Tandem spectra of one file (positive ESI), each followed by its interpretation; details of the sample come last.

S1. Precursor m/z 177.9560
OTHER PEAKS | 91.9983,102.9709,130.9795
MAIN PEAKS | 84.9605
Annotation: Likely iron adduct ion: FeC3H6O5+. This scan alone may not settle the call. Estimated probability 0.77. It comes off at 0.6 min.

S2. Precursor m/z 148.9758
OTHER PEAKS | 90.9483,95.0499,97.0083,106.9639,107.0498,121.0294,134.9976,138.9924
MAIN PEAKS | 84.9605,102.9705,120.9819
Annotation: Likely inorganic or metal-containing ion. Estimated probability 0.80. It comes off at 0.6 min.

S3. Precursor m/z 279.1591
OTHER PEAKS | 84.9574,95.8629,129.9311,198.0340,213.2159,245.7736
MAIN PEAKS | 84.9604,149.0235 [C8H5O3+]
Annotation: Ion C16H23O4+, likely [M+H]+ of C16H22O4; structure open. This scan alone may not settle the call. Estimated probability 0.89. It comes off at 0.5 min.
Possible structures for C16H22O4 [M+H]+ (probability): 0.30 Diisobutyl phthalate, CC(C)COC(=O)c1ccccc1C(=O)OCC(C)C; 0.06 Dibutyl phthalate, CCCCOC(=O)c1ccccc1C(=O)OCCCC; 0.05 Octyl hydrogen phthalate, CCCCCCCCOC(=O)c1ccccc1C(=O)O; 0.04 MEHP, CCCCC(CC)COC(=O)c1ccccc1C(=O)O; 0.55 other

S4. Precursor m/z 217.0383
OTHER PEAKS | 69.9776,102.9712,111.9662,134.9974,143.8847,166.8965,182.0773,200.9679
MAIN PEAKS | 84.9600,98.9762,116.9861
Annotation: Likely inorganic or metal-containing ion. Estimated probability 0.80. It comes off at 0.5 min.

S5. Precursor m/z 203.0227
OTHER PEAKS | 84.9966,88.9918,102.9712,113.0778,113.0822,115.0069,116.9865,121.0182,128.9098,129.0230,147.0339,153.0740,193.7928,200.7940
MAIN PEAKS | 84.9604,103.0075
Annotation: Likely calcium adduct ion: CaC6H11O5+. Estimated probability 0.84. It comes off at 0.5 min.

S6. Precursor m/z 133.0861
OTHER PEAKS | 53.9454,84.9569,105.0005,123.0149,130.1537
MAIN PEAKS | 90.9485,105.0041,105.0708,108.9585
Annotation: Ion C6H13O3+, likely [M+H]+ of C6H12O3; structure open. Much of the strong signal is not assigned to this ion. It comes off at 1.1 min.

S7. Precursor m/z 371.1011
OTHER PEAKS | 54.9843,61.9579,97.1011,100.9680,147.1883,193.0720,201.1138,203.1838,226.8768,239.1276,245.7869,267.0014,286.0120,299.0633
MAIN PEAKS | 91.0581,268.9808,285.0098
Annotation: Likely siloxane background ion. Estimated probability 0.95. It comes off at 0.8 min.

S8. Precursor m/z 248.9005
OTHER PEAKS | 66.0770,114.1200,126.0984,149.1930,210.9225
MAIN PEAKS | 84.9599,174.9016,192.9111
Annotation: Likely inorganic or metal-containing ion. Estimated probability 0.80. It comes off at 0.5 min.

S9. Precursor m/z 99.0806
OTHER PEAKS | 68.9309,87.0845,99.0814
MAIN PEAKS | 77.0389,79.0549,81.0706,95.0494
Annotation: Ion C6H11O+, likely [M+H]+ of C6H10O; structure open. It comes off at 1.2 min.

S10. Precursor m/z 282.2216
OTHER PEAKS | 59.9228,211.1370 [C15H17N+•],221.9230
MAIN PEAKS | 134.0968 [C9H12N+],282.2219 [C20H28N+ (precursor)]
Annotation: Ion C20H28N+, likely [M+H]+ of C20H27N; structure open. Estimated probability 0.88. It comes off at 1.2 min.

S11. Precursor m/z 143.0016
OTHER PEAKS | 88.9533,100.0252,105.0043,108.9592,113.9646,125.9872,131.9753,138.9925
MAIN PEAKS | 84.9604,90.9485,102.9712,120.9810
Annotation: Likely inorganic or metal-containing ion. Estimated probability 0.80. It comes off at 0.5 min.

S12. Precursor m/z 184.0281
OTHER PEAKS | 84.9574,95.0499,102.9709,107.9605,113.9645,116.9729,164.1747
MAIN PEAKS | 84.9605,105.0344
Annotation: Likely inorganic or metal-containing ion. Estimated probability 0.65. It comes off at 0.5 min.

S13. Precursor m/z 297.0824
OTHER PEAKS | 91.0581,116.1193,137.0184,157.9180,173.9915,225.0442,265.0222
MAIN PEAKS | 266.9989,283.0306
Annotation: Likely iron adduct ion: FeC10H25O4S+. Estimated probability 0.68. It comes off at 1.3 min.

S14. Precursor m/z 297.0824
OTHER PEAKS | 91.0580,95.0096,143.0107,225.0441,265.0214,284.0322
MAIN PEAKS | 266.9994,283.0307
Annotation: Likely iron adduct ion: FeC10H25O4S+. Estimated probability 0.68. It comes off at 0.8 min.

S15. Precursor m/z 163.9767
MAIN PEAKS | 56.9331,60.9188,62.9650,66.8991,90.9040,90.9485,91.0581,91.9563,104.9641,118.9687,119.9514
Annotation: Likely inorganic or metal-containing ion. Estimated probability 0.80. It comes off at 1.1 min.

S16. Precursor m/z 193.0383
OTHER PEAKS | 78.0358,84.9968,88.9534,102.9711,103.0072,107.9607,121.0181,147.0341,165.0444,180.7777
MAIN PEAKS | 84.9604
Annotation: Likely inorganic or metal-containing ion. Estimated probability 0.80. It comes off at 0.5 min.

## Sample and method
Acquired on: Thermo Fusion
Sample: run type: standard; material: metabolite standards
Project: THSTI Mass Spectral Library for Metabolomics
